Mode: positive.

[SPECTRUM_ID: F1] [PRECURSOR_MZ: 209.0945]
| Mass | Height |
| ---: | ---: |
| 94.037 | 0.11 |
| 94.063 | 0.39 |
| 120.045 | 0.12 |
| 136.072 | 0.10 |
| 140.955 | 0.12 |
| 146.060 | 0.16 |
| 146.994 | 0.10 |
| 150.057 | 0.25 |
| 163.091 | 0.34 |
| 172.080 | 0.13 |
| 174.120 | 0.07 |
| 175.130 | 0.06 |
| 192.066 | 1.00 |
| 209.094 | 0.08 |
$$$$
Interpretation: [M+H]+ of C10H12N2O3; best candidate, uncertain: Kynurenine, Nc1ccccc1C(=O)CC(N)C(=O)O. This scan alone may not settle the call. Confidence 0.60. Retention 0.7 min.
Peak assignments: 209.094 C10H13N2O3+ (precursor); 192.066 C10H10NO3+ (loss of NH3); 146.060 C9H8NO+ (loss of CH5NO2); 120.045 C7H6NO+ (loss of C3H7NO2)
Ranked candidates for C10H12N2O3 [M+H]+: Kynurenine, Nc1ccccc1C(=O)CC(N)C(=O)O, p=0.60; none of these, p=0.40

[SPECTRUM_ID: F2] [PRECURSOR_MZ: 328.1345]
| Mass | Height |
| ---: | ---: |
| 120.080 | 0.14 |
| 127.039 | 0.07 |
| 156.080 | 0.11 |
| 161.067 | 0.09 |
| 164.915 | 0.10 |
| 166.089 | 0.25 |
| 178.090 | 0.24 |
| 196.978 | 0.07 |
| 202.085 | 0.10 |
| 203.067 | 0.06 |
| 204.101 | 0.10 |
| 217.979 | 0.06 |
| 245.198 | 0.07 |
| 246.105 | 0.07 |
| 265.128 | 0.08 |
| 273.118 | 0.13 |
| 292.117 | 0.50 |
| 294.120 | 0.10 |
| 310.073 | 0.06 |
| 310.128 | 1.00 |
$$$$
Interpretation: Ranked ion formulas (unconfirmed): C19H22NO2S+ (67% of fragment height). Retention 0.7 min.

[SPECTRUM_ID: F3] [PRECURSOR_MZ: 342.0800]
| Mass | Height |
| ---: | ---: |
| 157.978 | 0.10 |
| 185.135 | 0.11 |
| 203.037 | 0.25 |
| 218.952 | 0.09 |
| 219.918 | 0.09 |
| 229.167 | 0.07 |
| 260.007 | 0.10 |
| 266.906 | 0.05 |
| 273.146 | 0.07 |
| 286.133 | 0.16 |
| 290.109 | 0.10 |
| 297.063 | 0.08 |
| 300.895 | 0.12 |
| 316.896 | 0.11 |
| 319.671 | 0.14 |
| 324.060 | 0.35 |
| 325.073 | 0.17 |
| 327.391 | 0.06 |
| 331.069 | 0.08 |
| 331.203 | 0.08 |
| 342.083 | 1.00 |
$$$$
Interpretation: Tentative composition C18H14ClFN3O+. This scan alone may not settle the call. Retention 3.0 min.

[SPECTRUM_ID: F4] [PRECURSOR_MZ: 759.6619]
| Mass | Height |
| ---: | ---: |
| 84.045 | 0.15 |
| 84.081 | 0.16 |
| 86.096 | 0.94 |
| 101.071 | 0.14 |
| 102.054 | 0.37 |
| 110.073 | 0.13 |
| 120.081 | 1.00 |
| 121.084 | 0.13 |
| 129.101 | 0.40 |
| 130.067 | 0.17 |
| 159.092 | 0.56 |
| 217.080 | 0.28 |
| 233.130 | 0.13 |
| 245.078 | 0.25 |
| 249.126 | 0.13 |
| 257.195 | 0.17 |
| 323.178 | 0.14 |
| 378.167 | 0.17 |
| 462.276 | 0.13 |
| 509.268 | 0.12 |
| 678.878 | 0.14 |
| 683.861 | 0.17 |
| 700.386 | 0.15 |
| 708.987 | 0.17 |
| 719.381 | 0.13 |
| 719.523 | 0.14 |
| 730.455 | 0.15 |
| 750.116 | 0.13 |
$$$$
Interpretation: Small ions: 102.054 C4H8NO2+, 101.071 C4H9N2O+, 86.096 C5H12N+, 84.081 C5H10N+. Possible markers: 86.096 (leucine or isoleucine immonium), 84.081 (lysine or pipecolate immonium). Ranked ion formulas (unconfirmed): C47H87N2O5+ (73% of fragment height). Retention 3.6 min.

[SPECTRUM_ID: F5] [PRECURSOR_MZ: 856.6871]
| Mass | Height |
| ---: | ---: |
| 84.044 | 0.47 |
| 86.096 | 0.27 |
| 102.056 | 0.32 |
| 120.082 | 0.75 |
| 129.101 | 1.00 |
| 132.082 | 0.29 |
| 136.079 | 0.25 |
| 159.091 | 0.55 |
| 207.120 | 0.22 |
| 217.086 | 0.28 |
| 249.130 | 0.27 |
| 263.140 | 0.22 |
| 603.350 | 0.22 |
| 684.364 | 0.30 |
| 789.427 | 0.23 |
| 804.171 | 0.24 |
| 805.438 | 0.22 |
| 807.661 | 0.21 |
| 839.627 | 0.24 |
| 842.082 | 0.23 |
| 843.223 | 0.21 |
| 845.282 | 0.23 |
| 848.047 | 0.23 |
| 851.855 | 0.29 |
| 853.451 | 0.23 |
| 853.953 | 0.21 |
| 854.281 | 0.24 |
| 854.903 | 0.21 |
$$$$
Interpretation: Small ions: 102.056 C4H8NO2+, 86.096 C5H12N+. Possible markers: 86.096 (leucine or isoleucine immonium). Retention 3.6 min.

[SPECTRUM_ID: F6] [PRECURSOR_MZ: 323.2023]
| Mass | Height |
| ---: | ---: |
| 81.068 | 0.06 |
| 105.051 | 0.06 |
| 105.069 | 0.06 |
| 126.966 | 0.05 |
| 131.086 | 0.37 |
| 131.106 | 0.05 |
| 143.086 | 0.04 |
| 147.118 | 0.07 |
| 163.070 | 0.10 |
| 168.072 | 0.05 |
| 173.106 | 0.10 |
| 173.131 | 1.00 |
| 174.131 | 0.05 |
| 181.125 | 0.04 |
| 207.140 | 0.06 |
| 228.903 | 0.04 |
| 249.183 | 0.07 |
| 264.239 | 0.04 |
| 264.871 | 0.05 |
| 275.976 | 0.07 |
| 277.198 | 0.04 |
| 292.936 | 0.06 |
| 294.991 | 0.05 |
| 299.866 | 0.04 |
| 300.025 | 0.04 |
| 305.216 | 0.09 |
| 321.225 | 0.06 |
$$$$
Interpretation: Composition C22H27O2+; not identified further. This scan alone may not settle the call. Confidence 0.93. Retention 4.2 min.
Peak assignments: 207.140 C13H19O2+; 173.131 C13H17+; 147.118 C11H15+; 143.086 C11H11+; 131.106 C7H15O2+; 131.086 C10H11+; 105.069 C8H9+; 81.068 C6H9+

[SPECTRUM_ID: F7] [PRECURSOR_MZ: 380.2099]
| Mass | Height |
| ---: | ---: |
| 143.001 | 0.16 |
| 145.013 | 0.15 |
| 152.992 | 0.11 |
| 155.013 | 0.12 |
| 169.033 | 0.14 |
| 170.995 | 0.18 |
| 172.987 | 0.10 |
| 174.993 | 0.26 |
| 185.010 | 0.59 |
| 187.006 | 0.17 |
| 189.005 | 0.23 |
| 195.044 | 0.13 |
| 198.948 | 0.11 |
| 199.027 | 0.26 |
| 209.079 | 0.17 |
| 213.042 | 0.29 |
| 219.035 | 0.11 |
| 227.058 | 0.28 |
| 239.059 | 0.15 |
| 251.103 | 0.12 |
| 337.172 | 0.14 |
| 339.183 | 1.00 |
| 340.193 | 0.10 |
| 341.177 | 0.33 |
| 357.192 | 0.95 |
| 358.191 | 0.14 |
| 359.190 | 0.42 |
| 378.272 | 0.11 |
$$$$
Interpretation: Reads as metal adduct ion. Confidence 0.67. Retention 5.5 min.

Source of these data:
Organism or sample type: Homo sapiens
Acquired on: maXis
Preparation in this study: Blood plasma untargeted LC-MS/MS on a maXis qTOF, positive mode.
Material: blood plasma
Clinical group: before antibiotics
Method: LC-MS/MS positive mode maXis
Treatment: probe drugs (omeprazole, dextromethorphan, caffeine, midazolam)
Time: 060 min after dosing
Dataset: INN - Drug Metabolism Blood
MassIVE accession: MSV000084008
